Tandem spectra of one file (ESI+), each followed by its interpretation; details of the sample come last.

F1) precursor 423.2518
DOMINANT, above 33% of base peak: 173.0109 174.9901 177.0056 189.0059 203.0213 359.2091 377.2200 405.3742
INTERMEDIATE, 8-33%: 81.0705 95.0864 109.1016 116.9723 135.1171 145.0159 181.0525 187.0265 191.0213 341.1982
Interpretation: Small ions: 135.1171 C10H15+, 109.1016 C8H13+, 95.0864 C7H11+, 81.0705 C6H9+. Elutes at 8.8 min.

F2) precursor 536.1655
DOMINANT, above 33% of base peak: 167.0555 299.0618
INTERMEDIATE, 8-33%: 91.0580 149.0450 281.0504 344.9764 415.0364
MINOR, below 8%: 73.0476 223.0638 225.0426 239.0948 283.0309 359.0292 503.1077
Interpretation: Likely siloxane background ion. Elutes at 10.0 min.

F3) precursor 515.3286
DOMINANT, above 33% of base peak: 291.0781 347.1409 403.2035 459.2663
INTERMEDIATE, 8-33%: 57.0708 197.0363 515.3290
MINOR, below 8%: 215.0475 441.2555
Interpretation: Likely formula C31H47O4P ([M+H]+, ion C31H48O4P+). Elutes at 8.9 min.
Assigned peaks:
m/z 57.0708 C4H9+
m/z 197.0363 C9H10O3P+
m/z 215.0475 C9H12O4P+
m/z 291.0781 C15H16O4P+
m/z 347.1409 C19H24O4P+ (loss of C12H24)
m/z 403.2035 C23H32O4P+ (loss of C8H16)
m/z 459.2663 C27H40O4P+ (loss of C4H8)
m/z 515.3290 C31H48O4P+ (precursor)

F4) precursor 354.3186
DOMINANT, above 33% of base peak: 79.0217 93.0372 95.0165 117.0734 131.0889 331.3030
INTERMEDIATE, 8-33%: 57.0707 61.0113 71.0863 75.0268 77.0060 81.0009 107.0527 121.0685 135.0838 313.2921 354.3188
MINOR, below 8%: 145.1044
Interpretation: Small ions: 71.0863 C5H11+, 57.0707 C4H9+. Elutes at 8.9 min.

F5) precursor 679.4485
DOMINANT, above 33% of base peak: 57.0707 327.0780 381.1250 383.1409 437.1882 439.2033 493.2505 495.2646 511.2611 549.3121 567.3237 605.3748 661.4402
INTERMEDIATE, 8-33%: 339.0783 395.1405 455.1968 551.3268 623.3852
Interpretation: Precursor loses H2O to 661.4402. Small ions: 57.0707 C4H9+. Tentative formulas, best first: C44H59N2O4+, score 0.16. Elutes at 9.7 min.

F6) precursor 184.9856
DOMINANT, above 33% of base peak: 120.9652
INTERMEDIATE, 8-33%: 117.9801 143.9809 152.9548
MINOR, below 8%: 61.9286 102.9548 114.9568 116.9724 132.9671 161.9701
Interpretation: Likely inorganic or metal-containing ion. Elutes at 10.0 min.

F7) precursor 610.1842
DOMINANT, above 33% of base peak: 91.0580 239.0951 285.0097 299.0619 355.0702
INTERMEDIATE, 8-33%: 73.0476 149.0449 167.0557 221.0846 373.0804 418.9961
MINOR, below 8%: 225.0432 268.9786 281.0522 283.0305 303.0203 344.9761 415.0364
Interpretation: Likely siloxane background ion. Elutes at 10.3 min.

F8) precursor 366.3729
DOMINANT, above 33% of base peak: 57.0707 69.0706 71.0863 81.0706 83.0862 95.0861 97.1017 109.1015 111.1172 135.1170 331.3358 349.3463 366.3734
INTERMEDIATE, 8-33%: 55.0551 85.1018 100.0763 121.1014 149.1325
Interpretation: Likely formula C24H47NO ([M+H]+, ion C24H48NO+). Likely class: Fatty Acyls. Elutes at 9.6 min.
Assigned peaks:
m/z 55.0551 C4H7+
m/z 57.0707 C4H9+
m/z 69.0706 C5H9+
m/z 71.0863 C5H11+
m/z 81.0706 C6H9+
m/z 83.0862 C6H11+
m/z 85.1018 C6H13+
m/z 95.0861 C7H11+
m/z 97.1017 C7H13+
m/z 100.0763 C5H10NO+
m/z 109.1015 C8H13+
m/z 111.1172 C8H15+
m/z 121.1014 C9H13+
m/z 135.1170 C10H15+
m/z 149.1325 C11H17+
m/z 366.3734 C24H48NO+ (precursor)

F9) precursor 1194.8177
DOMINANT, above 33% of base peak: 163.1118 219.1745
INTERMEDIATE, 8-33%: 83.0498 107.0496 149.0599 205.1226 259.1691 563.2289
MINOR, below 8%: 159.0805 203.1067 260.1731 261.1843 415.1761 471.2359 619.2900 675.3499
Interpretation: [M+NH4]+ of C73H108O12, probably Antioxidant 1010, CC(C)(C)c1cc(CCC(=O)OCC(COC(=O)CCc2cc(C(C)(C)C)c(O)c(C(C)(C)C)c2)(COC(=O)CCc2cc(C(C)(C)C)c(O)c(C(C)(C)C)c2)COC(=O)CCc2cc(C(C)(C)C)c(O)c(C(C)(C)C)c2)cc(C(C)(C)C)c1O. Elutes at 10.0 min.
Assigned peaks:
m/z 83.0498 C5H7O+
m/z 107.0496 C7H7O+ hydroxybenzyl
m/z 149.0599 C9H9O2+
m/z 163.1118 C11H15O+
m/z 205.1226 C13H17O2+
m/z 219.1745 C15H23O+ (piece *Cc1cc(C(C)(C)C)c(O)c(C(C)(C)C)c1)
m/z 415.1761 C23H27O7+
Candidates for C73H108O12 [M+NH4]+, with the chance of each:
83% Antioxidant 1010, CC(C)(C)c1cc(CCC(=O)OCC(COC(=O)CCc2cc(C(C)(C)C)c(O)c(C(C)(C)C)c2)(COC(=O)CCc2cc(C(C)(C)C)c(O)c(C(C)(C)C)c2)COC(=O)CCc2cc(C(C)(C)C)c(O)c(C(C)(C)C)c2)cc(C(C)(C)C)c1O
17% not listed

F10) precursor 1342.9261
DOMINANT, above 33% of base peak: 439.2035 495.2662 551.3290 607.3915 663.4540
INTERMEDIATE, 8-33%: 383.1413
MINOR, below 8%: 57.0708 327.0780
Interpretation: [2M+NH4]+ of C42H63O4P, probably Tris(2,4-di-tert-butylphenyl)phosphate, CC(C)(C)c1ccc(OP(=O)(Oc2ccc(C(C)(C)C)cc2C(C)(C)C)Oc2ccc(C(C)(C)C)cc2C(C)(C)C)c(C(C)(C)C)c1. Likely class: Organic phosphoric acids and derivatives. This ion alone may not settle the call. Elutes at 10.5 min.
Assigned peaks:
m/z 57.0708 C4H9+ (piece *C(C)(C)C)

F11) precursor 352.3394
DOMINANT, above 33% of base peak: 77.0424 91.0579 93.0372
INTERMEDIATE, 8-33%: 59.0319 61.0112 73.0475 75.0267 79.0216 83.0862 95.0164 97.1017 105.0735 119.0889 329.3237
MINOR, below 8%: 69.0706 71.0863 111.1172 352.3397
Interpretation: Small ions: 111.1172 C8H15+, 97.1017 C7H13+, 83.0862 C6H11+, 71.0863 C5H11+, 69.0706 C5H9+. Elutes at 9.9 min.

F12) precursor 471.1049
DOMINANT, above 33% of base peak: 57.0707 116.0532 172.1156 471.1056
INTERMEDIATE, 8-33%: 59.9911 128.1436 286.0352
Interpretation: Probably not a sample metabolite as such: aluminium adduct ion, AlC17H25O12Na+. Elutes at 9.3 min.

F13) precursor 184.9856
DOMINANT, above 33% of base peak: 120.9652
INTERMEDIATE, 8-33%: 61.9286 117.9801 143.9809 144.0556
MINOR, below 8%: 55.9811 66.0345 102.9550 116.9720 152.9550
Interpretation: Likely inorganic or metal-containing ion. Elutes at 9.7 min.

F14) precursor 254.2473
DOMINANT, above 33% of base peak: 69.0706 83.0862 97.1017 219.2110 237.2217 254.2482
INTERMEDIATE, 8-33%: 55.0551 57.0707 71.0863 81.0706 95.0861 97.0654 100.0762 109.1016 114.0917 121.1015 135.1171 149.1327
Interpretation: Likely formula C16H31NO ([M+H]+, ion C16H32NO+). Likely class: Fatty Acyls. Elutes at 9.1 min.
Assigned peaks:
m/z 55.0551 C4H7+ (loss of C12H25NO)
m/z 57.0707 C4H9+ (loss of C12H23NO)
m/z 69.0706 C5H9+ (loss of C11H23NO)
m/z 71.0863 C5H11+ (loss of C11H21NO)
m/z 81.0706 C6H9+ (loss of C10H23NO)
m/z 83.0862 C6H11+ (loss of C10H21NO)
m/z 95.0861 C7H11+ (loss of C9H21NO)
m/z 97.0654 C6H9O+ (loss of C10H23N)
m/z 97.1017 C7H13+ (loss of C9H19NO)
m/z 100.0762 C5H10NO+ (loss of C11H22)
m/z 109.1016 C8H13+ (loss of C8H19NO)
m/z 114.0917 C6H12NO+ (loss of C10H20)
m/z 121.1015 C9H13+ (loss of C7H19NO)
m/z 135.1171 C10H15+ (loss of C6H17NO)
m/z 219.2110 C16H27+ (loss of H2O + NH3)
m/z 237.2217 C16H29O+ (loss of NH3)
m/z 254.2482 C16H32NO+ (precursor)

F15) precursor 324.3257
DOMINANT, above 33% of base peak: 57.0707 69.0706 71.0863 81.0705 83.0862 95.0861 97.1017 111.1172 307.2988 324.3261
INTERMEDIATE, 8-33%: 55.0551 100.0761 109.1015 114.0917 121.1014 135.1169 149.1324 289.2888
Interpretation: Probably FA 21:1 amide, C21H41NO, as [M+H]+. Elutes at 8.8 min.
Assigned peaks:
m/z 55.0551 C4H7+
m/z 57.0707 C4H9+
m/z 69.0706 C5H9+
m/z 71.0863 C5H11+
m/z 81.0705 C6H9+
m/z 83.0862 C6H11+
m/z 95.0861 C7H11+
m/z 97.1017 C7H13+
m/z 100.0761 C5H10NO+
m/z 109.1015 C8H13+
m/z 111.1172 C8H15+
m/z 114.0917 C6H12NO+
m/z 121.1014 C9H13+
m/z 135.1169 C10H15+ (loss of C11H27NO)
m/z 149.1324 C11H17+ (loss of C10H25NO)
m/z 324.3261 C21H42NO+ (precursor)

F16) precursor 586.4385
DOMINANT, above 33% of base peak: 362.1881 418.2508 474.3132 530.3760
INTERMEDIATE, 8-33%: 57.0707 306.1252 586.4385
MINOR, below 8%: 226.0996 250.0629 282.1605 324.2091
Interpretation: Likely formula C36H60NO3P ([M+H]+, ion C36H61NO3P+). Likely class: Benzene and substituted derivatives. Elutes at 10.1 min.
Assigned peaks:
m/z 57.0707 C4H9+
m/z 362.1881 C20H29NO3P+
m/z 418.2508 C24H37NO3P+ (loss of C12H24)
m/z 474.3132 C28H45NO3P+ (loss of C8H16)
m/z 530.3760 C32H53NO3P+ (loss of C4H8)
m/z 586.4385 C36H61NO3P+ (precursor)
Candidates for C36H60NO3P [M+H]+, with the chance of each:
11% CCCCN(CCCC)P(=O)(Oc1ccc(C(C)(C)C)cc1C(C)(C)C)Oc1ccc(C(C)(C)C)cc1C(C)(C)C (in silico)
3% CC(C)(C)c1cc(C(C)(C)C)c(OP(N)(=O)Oc2c(C(C)(C)C)cc(C(C)(C)C)cc2C(C)(C)C)c(C(C)(C)C)c1 (in silico)
86% not listed

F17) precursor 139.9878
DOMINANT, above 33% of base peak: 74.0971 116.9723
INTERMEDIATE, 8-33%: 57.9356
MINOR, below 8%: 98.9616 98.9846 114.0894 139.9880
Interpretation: Likely inorganic or metal-containing ion. Elutes at 8.8 min.

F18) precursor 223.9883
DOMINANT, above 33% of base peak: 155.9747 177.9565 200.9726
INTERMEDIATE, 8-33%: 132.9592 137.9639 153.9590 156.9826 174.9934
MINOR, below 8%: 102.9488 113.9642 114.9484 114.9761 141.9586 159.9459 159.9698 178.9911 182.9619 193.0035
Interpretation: Likely inorganic or metal-containing ion. Elutes at 9.0 min.

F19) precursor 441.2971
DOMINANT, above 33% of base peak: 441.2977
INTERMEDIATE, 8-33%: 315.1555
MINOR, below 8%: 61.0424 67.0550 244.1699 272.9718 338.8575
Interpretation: Likely formula C26H42O4 ([M+Na]+, ion C26H42NaO4+). Elutes at 9.3 min.

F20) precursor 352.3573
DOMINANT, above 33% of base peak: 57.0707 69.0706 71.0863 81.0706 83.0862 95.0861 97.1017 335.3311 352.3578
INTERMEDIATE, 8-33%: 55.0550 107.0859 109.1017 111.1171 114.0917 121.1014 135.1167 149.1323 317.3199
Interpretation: Likely formula C23H45NO ([M+H]+, ion C23H46NO+). Likely class: Fatty Acyls. Elutes at 9.3 min.
Assigned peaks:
m/z 55.0550 C4H7+
m/z 57.0707 C4H9+
m/z 69.0706 C5H9+
m/z 71.0863 C5H11+
m/z 81.0706 C6H9+
m/z 83.0862 C6H11+
m/z 95.0861 C7H11+
m/z 97.1017 C7H13+
m/z 107.0859 C8H11+
m/z 109.1017 C8H13+
m/z 111.1171 C8H15+
m/z 114.0917 C6H12NO+
m/z 121.1014 C9H13+
m/z 135.1167 C10H15+
m/z 149.1323 C11H17+
m/z 335.3311 C23H43O+ (loss of NH3)
m/z 352.3578 C23H46NO+ (precursor)

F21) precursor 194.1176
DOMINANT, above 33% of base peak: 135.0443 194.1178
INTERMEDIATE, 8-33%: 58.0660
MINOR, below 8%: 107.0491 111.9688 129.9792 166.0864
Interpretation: Tentatively (4-carboxyphenyl)methyl-trimethylazanium, C[N+](C)(C)Cc1ccc(C(=O)O)cc1 (C11H16NO2, [M]+). Elutes at 8.9 min.
Assigned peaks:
m/z 58.0660 C3H8N+ (loss of C8H8O2)
m/z 107.0491 C7H7O+ (loss of C4H9NO)
m/z 135.0443 C8H7O2+ (loss of C3H9N)
m/z 194.1178 C11H16NO2+ (precursor)
Candidates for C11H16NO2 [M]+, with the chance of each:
58% (4-carboxyphenyl)methyl-trimethylazanium, C[N+](C)(C)Cc1ccc(C(=O)O)cc1
6% (3-carboxyphenyl)methyl-trimethylazanium, C[N+](C)(C)Cc1cccc(C(=O)O)c1
36% not listed

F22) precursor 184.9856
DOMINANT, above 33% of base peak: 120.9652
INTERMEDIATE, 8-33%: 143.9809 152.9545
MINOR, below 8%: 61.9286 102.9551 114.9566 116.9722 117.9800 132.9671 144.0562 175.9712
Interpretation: Likely inorganic or metal-containing ion. Elutes at 10.4 min.

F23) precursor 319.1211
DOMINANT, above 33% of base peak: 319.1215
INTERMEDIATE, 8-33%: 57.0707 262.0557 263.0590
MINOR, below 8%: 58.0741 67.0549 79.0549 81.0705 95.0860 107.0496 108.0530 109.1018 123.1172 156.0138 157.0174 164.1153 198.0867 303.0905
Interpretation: Precursor loses C4H8 to 263.0590. Small ions: 109.1018 C8H13+, 107.0496 C7H7O+, 95.0860 C7H11+, 81.0705 C6H9+, 57.0707 C4H9+. Elutes at 8.8 min.

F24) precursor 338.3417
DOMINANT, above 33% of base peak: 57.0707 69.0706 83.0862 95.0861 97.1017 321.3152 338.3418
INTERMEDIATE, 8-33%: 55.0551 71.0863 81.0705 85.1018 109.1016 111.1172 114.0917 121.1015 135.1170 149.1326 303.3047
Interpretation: Likely formula C22H43NO ([M+H]+, ion C22H44NO+). Likely class: Fatty Acyls. Elutes at 9.3 min.
Assigned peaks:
m/z 55.0551 C4H7+
m/z 57.0707 C4H9+
m/z 69.0706 C5H9+
m/z 71.0863 C5H11+
m/z 81.0705 C6H9+
m/z 83.0862 C6H11+
m/z 85.1018 C6H13+
m/z 95.0861 C7H11+
m/z 97.1017 C7H13+
m/z 109.1016 C8H13+
m/z 111.1172 C8H15+
m/z 114.0917 C6H12NO+
m/z 121.1015 C9H13+
m/z 135.1170 C10H15+
m/z 149.1326 C11H17+ (loss of C11H27NO)
m/z 303.3047 C22H39+ (loss of H2O + NH3)
m/z 321.3152 C22H41O+ (loss of NH3)
m/z 338.3418 C22H44NO+ (precursor)

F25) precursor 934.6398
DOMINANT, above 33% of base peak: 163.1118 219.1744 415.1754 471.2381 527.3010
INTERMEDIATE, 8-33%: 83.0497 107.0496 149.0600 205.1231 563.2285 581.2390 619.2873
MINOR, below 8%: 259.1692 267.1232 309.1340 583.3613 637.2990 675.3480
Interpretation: Tentatively CC(C)(C)c1cc(CCC(=O)OCC(CO)(COC(=O)CCc2cc(C(C)(C)C)c(O)c(C(C)(C)C)c2)COC(=O)CCc2cc(C(C)(C)C)c(O)c(C(C)(C)C)c2)cc(C(C)(C)C)c1O (C56H84O10, [M+NH4]+). Likely class: Benzene and substituted derivatives. Elutes at 9.3 min.
Assigned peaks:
m/z 83.0497 C5H7O+
m/z 107.0496 C7H7O+
m/z 149.0600 C9H9O2+
m/z 163.1118 C11H15O+
m/z 205.1231 C13H17O2+
m/z 219.1744 C15H23O+
m/z 267.1232 C14H19O5+
m/z 309.1340 C16H21O6+
m/z 415.1754 C23H27O7+
m/z 471.2381 C27H35O7+
m/z 527.3010 C31H43O7+
m/z 581.2390 C32H37O10+
Candidates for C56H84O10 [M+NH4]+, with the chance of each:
66% CC(C)(C)c1cc(CCC(=O)OCC(CO)(COC(=O)CCc2cc(C(C)(C)C)c(O)c(C(C)(C)C)c2)COC(=O)CCc2cc(C(C)(C)C)c(O)c(C(C)(C)C)c2)cc(C(C)(C)C)c1O
34% not listed

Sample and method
Organism or sample type: Homo sapiens
MS platform: Q Exactive
Extract: methanol-water (4:1)
Clinical group: Alzheimer's disease or chronic illness
Method: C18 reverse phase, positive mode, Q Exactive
Material: cerebrospinal fluid
Dataset: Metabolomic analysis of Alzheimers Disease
